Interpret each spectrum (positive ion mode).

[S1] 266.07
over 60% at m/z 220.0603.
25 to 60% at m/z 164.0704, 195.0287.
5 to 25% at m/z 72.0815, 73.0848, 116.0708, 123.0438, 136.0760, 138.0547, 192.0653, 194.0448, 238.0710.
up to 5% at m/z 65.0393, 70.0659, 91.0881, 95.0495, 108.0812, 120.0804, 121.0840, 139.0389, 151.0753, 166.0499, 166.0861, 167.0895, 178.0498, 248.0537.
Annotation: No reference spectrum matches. No formula scored well. By mass alone: 136.0760 C8H10NO+, 116.0708 C5H10NO2+. It comes off at 1.7 min.

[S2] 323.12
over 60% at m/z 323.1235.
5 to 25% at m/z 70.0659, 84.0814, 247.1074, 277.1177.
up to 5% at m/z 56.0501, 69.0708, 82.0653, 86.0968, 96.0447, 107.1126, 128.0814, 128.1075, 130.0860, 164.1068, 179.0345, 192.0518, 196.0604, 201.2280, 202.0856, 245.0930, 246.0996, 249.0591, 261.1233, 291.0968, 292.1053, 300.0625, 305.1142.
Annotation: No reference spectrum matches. No formula scored well. By mass alone: 96.0447 C5H6NO+, 86.0968 C5H12N+, 84.0814 C5H10N+. Possible markers: 84.0814 (lysine or pipecolate immonium). It comes off at 1.9 min.

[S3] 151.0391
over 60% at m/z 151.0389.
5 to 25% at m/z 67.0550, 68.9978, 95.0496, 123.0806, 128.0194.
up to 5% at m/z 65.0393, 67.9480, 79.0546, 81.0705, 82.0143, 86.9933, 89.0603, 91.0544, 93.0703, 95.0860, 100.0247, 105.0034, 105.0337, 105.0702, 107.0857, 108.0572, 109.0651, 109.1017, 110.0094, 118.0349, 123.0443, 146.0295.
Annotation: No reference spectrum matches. No formula scored well. By mass alone: 123.0443 C7H7O2+, 95.0496 C6H7O+, 91.0544 C7H7+, 89.0603 C4H9O2+. Possible markers: 89.0603 (polyethylene glycol unit). It comes off at 1.9 min.

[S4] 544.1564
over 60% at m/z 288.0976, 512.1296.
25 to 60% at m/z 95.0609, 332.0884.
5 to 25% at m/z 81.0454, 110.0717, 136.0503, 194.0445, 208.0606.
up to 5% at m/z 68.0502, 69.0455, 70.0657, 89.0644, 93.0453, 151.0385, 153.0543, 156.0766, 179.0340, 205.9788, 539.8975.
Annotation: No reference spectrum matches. No formula scored well. By mass alone: 110.0717 C5H8N3+, 95.0609 C5H7N2+. Possible markers: 110.0717 (histidine immonium). It comes off at 2.0 min.

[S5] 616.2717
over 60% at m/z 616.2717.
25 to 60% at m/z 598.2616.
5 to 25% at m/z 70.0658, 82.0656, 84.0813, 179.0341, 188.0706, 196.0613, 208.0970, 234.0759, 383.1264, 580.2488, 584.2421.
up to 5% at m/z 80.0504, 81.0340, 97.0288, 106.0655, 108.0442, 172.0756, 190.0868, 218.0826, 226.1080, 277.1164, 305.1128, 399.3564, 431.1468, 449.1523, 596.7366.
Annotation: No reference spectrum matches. No formula scored well. By mass alone: 172.0756 C11H10NO+, 108.0442 C6H6NO+, 106.0655 C7H8N+, 97.0288 C5H5O2+, 84.0813 C5H10N+, 82.0656 C5H8N+, 81.0340 C5H5O+. It comes off at 2.1 min.

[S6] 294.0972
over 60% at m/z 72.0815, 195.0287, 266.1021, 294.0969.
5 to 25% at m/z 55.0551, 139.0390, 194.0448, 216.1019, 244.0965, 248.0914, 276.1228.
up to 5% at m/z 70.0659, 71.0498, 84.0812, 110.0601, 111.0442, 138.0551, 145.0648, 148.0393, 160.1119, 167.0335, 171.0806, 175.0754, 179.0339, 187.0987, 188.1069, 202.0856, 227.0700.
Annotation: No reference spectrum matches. No formula scored well. By mass alone: 139.0390 C7H7O3+. It comes off at 2.1 min.

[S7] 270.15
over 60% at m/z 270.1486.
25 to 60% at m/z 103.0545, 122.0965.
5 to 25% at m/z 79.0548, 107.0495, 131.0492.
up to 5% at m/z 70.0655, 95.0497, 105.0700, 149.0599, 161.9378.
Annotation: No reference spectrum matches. No formula scored well. By mass alone: 122.0965 C8H12N+, 107.0495 C7H7O+, 103.0545 C8H7+, 79.0548 C6H7+. It comes off at 2.2 min.

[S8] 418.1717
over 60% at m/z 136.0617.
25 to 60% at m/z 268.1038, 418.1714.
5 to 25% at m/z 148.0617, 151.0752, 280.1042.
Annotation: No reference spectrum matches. No formula scored well. By mass alone: 148.0617 C6H6N5+, 136.0617 C5H6N5+. Possible markers: 136.0617 (protonated adenine). It comes off at 2.3 min.

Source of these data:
Source: Epicoccum nigrum
Acquired on: Q Exactive Plus
Preparation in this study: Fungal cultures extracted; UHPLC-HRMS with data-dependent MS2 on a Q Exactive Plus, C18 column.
Method: UHPLC-HRMS ddMS2 C18 Q Exactive Plus
Data set: environmental fungi dataset 01
